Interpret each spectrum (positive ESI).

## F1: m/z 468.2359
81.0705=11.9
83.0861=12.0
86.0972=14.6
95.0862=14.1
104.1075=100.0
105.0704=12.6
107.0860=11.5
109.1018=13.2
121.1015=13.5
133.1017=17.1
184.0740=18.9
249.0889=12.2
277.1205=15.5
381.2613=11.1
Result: Formula candidates: C20H39NO9P+ 0.81; C25H35NNaO6+ 0.11. Under C20H39NO9P+: main product ions: 277.1205 C12H22O5P+, 249.0889 C10H18O5P+, 184.0740 C5H15NO4P+, 133.1017 C10H13+, 121.1015 C9H13+, 109.1018 C8H13+, 107.0860 C8H11+, 105.0704 C8H9+, 104.1075 C5H14NO+, 95.0862 C7H11+, 86.0972 C5H12N+, 83.0861 C6H11+, 81.0705 C6H9+. RT 10.0 min.

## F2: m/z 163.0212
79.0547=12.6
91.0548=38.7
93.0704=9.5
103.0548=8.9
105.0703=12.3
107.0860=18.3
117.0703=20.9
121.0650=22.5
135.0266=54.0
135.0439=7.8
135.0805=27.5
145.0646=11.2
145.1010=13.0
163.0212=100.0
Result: Mass differences fit CO to 135.0266. Low-mass fragments fit 103.0548 C8H7+, 91.0548 C7H7+. RT 2.7 min.

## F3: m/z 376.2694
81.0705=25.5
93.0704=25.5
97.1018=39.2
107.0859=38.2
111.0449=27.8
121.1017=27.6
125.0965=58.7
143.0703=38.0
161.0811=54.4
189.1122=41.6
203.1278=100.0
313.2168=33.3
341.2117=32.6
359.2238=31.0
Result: C19H38NO6+; most likely C19H34O6 as [M+NH4]+. No structure assigned. Confidence 0.84. RT 10.2 min.
Annotated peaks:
  81.0705: C6H9+
  93.0704: C7H9+
  97.1018: C7H13+
  107.0859: C8H11+
  111.0449: C6H7O2+
  121.1017: C9H13+
  125.0965: C8H13O+
  143.0703: C7H11O3+
  161.0811: C7H13O4+
  189.1122: C9H17O4+
  203.1278: C10H19O4+

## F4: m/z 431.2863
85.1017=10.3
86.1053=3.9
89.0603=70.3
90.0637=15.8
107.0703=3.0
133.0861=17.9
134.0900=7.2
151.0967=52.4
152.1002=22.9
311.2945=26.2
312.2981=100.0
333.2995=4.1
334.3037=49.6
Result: The ion is C19H44NO7S+. What was isolated is the M+1 isotope of that ion. RT 11.9 min.

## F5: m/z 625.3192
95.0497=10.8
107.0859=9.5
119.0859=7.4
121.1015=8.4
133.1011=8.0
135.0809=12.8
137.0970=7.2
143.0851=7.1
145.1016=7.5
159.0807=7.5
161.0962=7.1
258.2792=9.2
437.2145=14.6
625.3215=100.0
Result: C30H50NaO12+; most likely C30H50O12 as [M+Na]+. No structure assigned. Class: Glycerolipids. Another ion of the same compound would help confirm this. Confidence 0.93. RT 10.0 min.
Annotated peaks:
  95.0497: C6H7O+
  107.0859: C8H11+
  119.0859: C9H11+
  121.1015: C9H13+
  133.1011: C10H13+
  135.0809: C9H11O+
  137.0970: C9H13O+
  143.0851: C11H11+
  145.1016: C11H13+
  159.0807: C11H11O+
  161.0962: C11H13O+
  625.3215: C30H50NaO12+ precursor

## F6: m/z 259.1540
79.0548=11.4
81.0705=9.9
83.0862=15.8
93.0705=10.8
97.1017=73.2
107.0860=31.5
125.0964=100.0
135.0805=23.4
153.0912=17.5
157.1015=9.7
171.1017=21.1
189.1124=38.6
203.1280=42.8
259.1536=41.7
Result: C13H23O5+; most likely C13H22O5 as [M+H]+. No structure assigned. Confidence 0.83. RT 6.4 min.
Annotated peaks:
  79.0548: C6H7+
  81.0705: C6H9+
  83.0862: C6H11+
  93.0705: C7H9+
  97.1017: C7H13+
  107.0860: C8H11+
  125.0964: C8H13O+
  135.0805: C9H11O+
  153.0912: C9H13O2+
  157.1015: C12H13+
  171.1017: C9H15O3+
  189.1124: C9H17O4+
  203.1280: C10H19O4+
  259.1536: C13H23O5+ precursor
Candidates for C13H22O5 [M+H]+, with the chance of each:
  COC(=O)CCCCCCCC(=O)OCC1CO1 (in silico) 0.05
  9-[(3-methyloxiran-2-yl)methoxy]-9-oxononanoic acid, CC1OC1COC(=O)CCCCCCCC(=O)O 0.04
  10-(oxiran-2-ylmethoxy)-10-oxodecanoic acid, O=C(O)CCCCCCCCC(=O)OCC1CO1 0.03
  other 0.88

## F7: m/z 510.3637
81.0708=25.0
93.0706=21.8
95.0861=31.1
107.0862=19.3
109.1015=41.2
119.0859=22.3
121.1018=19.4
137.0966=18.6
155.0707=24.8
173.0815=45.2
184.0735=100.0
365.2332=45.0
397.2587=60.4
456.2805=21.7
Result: Low-mass fragments fit 173.0815 C8H13O4+, 155.0707 C8H11O3+, 137.0966 C9H13O+, 121.1018 C9H13+, 119.0859 C9H11+, 109.1015 C8H13+, 107.0862 C8H11+, 95.0861 C7H11+, 93.0706 C7H9+. RT 10.3 min.

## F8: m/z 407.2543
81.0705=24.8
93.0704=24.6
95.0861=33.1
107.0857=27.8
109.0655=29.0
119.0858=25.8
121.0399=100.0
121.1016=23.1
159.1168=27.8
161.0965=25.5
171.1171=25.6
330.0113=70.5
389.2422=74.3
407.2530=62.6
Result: Ion formula probably C22H35N2O5+. Confidence 0.60. RT 9.5 min.
Annotated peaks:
  81.0705: C6H9+
  93.0704: C7H9+
  95.0861: C7H11+
  107.0857: C8H11+
  109.0655: C7H9O+
  119.0858: C9H11+
  121.0399: C6H5N2O+
  121.1016: C9H13+
  159.1168: C12H15+
  161.0965: C11H13O+
  171.1171: C13H15+
  407.2530: C22H35N2O5+ precursor

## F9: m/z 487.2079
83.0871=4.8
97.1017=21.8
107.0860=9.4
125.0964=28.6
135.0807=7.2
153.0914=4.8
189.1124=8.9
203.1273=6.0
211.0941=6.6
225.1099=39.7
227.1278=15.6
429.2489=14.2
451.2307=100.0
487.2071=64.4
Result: Low-mass fragments fit 135.0807 C9H11O+, 125.0964 C8H13O+, 107.0860 C8H11+, 97.1017 C7H13+. RT 10.1 min.

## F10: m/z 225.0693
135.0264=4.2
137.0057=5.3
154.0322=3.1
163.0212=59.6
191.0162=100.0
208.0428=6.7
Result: Ion formula probably C10H13N2O2S+. Some main peaks are unassigned, so the spectrum may be mixed. RT 2.6 min.

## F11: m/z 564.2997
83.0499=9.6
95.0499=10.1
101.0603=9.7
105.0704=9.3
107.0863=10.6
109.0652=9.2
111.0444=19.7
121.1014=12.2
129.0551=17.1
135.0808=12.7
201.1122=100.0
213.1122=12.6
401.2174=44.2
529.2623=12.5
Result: Low-mass fragments fit 135.0808 C9H11O+, 129.0551 C6H9O3+, 121.1014 C9H13+, 111.0444 C6H7O2+, 109.0652 C7H9O+, 107.0863 C8H11+, 105.0704 C8H9+, 101.0603 C5H9O2+, 95.0499 C6H7O+, 83.0499 C5H7O+. RT 9.1 min.

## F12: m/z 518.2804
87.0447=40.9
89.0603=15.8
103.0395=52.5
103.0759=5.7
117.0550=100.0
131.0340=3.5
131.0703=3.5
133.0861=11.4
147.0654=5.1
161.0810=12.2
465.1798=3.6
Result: Tentatively COC(=O)COCCOCCOCCOCCOCCOCCOCCOCCOCC(=O)O (C21H40O13, [M+NH4]+). Confidence 0.64. RT 4.9 min.
Annotated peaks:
  87.0447: C4H7O2+
  89.0603: C4H9O2+
  103.0395: C4H7O3+
  103.0759: C5H11O2+
  117.0550: C5H9O3+
  133.0861: C6H13O3+
  147.0654: C6H11O4+
  161.0810: C7H13O4+
Candidates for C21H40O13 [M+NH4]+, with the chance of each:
  COC(=O)COCCOCCOCCOCCOCCOCCOCCOCCOCC(=O)O 0.64
  other 0.36

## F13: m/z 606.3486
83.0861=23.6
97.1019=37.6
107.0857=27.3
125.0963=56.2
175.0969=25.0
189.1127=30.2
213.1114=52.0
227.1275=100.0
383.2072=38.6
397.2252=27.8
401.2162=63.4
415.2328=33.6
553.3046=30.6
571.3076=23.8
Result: The ion is C29H52NO12+. Confidence 0.98. RT 9.4 min.
Annotated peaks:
  83.0861: C6H11+
  97.1019: C7H13+
  107.0857: C8H11+
  125.0963: C8H13O+
  175.0969: C8H15O4+
  189.1127: C9H17O4+
  383.2072: C20H31O7+
  415.2328: C21H35O8+

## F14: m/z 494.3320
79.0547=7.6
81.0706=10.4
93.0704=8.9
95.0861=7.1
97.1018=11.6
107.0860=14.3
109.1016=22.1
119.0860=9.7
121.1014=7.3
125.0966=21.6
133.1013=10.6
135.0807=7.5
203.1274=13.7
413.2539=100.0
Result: C24H48NO9+; most likely C24H44O9 as [M+NH4]+. No structure assigned. Confidence 0.83. RT 10.2 min.
Annotated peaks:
  79.0547: C6H7+
  81.0706: C6H9+
  93.0704: C7H9+
  95.0861: C7H11+
  97.1018: C7H13+
  107.0860: C8H11+
  109.1016: C8H13+
  119.0860: C9H11+
  121.1014: C9H13+
  125.0966: C8H13O+
  133.1013: C10H13+
  135.0807: C9H11O+
  413.2539: C22H37O7+

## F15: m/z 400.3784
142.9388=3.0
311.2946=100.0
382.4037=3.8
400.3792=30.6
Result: C24H50NO3+; most likely C24H50NO3 as [M]+. No structure assigned. Confidence 0.82. RT 13.0 min.
Annotated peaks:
  311.2946: C20H39O2+
  400.3792: C24H50NO3+ precursor
Candidates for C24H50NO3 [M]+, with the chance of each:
  2-hydroxyethyl-dimethyl-(2-octadecanoyloxyethyl)azanium, CCCCCCCCCCCCCCCCCC(=O)OCC[N+](C)(C)CCO 0.49
  other 0.51

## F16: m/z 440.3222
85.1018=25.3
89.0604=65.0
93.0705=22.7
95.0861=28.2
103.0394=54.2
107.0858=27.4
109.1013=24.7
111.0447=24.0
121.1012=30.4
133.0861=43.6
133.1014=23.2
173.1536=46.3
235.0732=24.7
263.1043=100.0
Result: Ion formula probably C21H46NO8+. The call may need more than this one scan. Confidence 0.68. RT 10.1 min.
Annotated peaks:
  85.1018: C6H13+
  89.0604: C4H9O2+
  93.0705: C7H9+
  95.0861: C7H11+
  103.0394: C4H7O3+
  107.0858: C8H11+
  109.1013: C8H13+
  111.0447: C6H7O2+
  121.1012: C9H13+
  133.0861: C6H13O3+
  133.1014: C10H13+
  173.1536: C10H21O2+

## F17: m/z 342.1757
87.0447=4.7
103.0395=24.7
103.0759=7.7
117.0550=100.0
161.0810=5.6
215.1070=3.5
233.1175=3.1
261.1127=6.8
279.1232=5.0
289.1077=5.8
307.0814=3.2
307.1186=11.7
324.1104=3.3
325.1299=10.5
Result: [M+NH4]+ of C13H24O9; a weak lead is COC(=O)COCCOCCOCCOCCOCC(=O)O or something close to it. Confidence 0.51. RT 3.7 min.
Annotated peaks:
  87.0447: C4H7O2+
  103.0395: C4H7O3+
  103.0759: C5H11O2+
  117.0550: C5H9O3+
  161.0810: C7H13O4+
Candidates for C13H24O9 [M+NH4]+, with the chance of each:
  COC(=O)COCCOCCOCCOCCOCC(=O)O 0.24
  other 0.76

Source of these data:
Source given for the study: environmental samples
Mass spectrometer: Q Exactive
Preparation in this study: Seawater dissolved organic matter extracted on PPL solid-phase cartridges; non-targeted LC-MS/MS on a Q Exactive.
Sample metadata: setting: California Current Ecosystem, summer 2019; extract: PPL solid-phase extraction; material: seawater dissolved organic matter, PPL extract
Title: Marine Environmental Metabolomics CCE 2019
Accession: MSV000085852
